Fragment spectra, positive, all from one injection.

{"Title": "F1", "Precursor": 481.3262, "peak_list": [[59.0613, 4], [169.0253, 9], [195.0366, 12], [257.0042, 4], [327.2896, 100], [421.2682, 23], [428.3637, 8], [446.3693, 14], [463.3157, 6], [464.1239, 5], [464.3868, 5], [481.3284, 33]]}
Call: Ranked ion formulas (unconfirmed): C24H46N2NaO6+ (score 0.18, explains 61%). tR 3.9 min.

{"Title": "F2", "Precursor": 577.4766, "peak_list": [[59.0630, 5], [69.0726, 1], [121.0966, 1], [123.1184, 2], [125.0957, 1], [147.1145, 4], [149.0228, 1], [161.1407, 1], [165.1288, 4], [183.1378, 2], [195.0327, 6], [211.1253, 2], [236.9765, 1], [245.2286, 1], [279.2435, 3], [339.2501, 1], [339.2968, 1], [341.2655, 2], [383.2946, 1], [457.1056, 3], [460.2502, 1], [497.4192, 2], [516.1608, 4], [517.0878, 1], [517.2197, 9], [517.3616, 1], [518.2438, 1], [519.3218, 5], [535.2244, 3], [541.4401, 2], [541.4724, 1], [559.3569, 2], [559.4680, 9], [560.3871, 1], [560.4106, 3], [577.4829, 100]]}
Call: Neutral losses: H2O to 559.4680. Low-mass fragments fit 161.1407 C6H17N4O+, 123.1184 C9H15+, 121.0966 C4H13N2O2+. tR 2.0 min.

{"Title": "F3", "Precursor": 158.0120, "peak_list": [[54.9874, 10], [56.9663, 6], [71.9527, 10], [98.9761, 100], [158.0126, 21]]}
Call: Likely inorganic or metal-containing ion. Confidence 0.80. tR 16.1 min.

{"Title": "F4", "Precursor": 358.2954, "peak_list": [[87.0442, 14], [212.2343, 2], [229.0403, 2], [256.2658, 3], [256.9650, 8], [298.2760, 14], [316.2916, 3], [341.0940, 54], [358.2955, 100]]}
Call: Best ion formula, uncertain: C20H40NO4+. tR 3.0 min.

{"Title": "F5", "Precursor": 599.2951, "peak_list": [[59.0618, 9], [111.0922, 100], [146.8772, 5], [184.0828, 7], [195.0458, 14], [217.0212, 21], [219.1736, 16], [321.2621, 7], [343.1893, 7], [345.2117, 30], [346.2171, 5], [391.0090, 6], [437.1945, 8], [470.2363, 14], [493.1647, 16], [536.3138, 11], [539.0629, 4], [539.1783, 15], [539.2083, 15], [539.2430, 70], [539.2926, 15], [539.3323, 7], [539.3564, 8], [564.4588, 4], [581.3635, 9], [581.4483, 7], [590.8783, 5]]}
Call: Low-mass fragments fit 111.0922 C6H11N2+, 59.0618 C2H7N2+. tR 2.2 min.

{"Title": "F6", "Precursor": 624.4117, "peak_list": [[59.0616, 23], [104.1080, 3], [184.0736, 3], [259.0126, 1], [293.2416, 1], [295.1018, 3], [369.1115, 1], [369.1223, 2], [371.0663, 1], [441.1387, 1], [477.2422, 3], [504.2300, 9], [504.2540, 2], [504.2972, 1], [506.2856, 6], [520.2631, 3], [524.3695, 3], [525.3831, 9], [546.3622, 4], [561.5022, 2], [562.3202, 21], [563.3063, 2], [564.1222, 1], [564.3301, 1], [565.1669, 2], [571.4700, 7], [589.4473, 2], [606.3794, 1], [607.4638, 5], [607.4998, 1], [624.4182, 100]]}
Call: Neutral losses: C6H6 to 546.3622. Low-mass fragments fit 104.1080 C5H14NO+, 59.0616 C2H7N2+. tR 2.7 min.

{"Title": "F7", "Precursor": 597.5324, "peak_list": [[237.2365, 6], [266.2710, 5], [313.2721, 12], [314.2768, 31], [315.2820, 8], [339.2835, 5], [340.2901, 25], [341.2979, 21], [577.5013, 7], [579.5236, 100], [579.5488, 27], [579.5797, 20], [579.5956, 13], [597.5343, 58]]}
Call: Best ion formula, uncertain: C37H71O5+. What was isolated is the M+2 isotope of that ion. tR 8.1 min.

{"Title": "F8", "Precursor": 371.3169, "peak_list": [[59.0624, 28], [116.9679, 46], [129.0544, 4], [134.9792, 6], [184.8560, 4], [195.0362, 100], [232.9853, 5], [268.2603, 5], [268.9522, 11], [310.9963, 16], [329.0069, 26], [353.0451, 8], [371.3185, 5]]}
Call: Best ion formula, uncertain: C22H43O4+. The call may need more than this one scan. Some main peaks are unassigned, so the spectrum may be mixed. tR 12.6 min.

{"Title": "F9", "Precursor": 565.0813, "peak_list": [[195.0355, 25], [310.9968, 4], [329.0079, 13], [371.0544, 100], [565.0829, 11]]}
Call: Ranked ion formulas (unconfirmed): C27H22N2O8PS+ (score 0.09, explains 100%). tR 13.7 min.

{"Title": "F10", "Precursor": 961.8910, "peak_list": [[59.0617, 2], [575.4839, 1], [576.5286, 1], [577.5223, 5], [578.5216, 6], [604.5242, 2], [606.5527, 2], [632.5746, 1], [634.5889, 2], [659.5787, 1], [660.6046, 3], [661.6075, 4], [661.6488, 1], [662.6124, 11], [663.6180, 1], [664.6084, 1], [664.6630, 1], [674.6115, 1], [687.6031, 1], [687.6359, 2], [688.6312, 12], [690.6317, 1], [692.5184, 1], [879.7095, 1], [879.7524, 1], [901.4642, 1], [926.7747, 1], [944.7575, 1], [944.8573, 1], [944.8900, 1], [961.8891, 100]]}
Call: Best ion formula, uncertain: C60H117N2O6+. Another ion of the same compound would help confirm this. Confidence 0.59. tR 11.2 min.
Annotated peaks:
m/z 59.0617 C2H7N2+
m/z 577.5223 C37H69O4+
m/z 606.5527 C38H72NO4+
m/z 661.6075 C38H81N2O6+
m/z 661.6488 C44H85O3+
m/z 662.6124 C42H80NO4+
m/z 664.6630 C43H86NO3+
m/z 674.6115 C43H80NO4+
m/z 688.6312 C44H82NO4+
m/z 961.8891 C60H117N2O6+ precursor

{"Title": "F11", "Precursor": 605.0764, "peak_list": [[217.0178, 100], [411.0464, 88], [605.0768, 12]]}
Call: Ranked ion formulas (unconfirmed): C18H27N2O17P2+ (score 0.24, explains 100%). tR 14.9 min.

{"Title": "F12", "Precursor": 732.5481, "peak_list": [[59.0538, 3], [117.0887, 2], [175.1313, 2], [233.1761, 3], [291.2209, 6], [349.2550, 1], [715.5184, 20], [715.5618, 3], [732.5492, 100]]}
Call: Neutral losses: NH3 to 715.5184. Ranked ion formulas (unconfirmed): C49H70N3O2+ (score 0.12, explains 81%). tR 1.0 min.

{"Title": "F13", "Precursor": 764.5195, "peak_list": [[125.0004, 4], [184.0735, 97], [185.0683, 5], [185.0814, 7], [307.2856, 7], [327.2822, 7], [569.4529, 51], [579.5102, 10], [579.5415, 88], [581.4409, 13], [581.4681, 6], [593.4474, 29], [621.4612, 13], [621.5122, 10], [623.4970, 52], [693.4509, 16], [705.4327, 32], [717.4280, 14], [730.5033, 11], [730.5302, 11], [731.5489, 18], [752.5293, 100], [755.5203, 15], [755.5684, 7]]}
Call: Best ion formula, uncertain: C43H75NO8P+. Confidence 0.76. tR 5.7 min.
Annotated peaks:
m/z 125.0004 C2H6O4P+
m/z 184.0735 C5H15NO4P+
m/z 185.0814 C9H13O4+
m/z 693.4509 C39H66O8P+ (C4H9N lost)

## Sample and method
Sample origin: Homo sapiens
Material: fasted plasma
Method: positive mode QTOF
Clinical group: healthy control
Title: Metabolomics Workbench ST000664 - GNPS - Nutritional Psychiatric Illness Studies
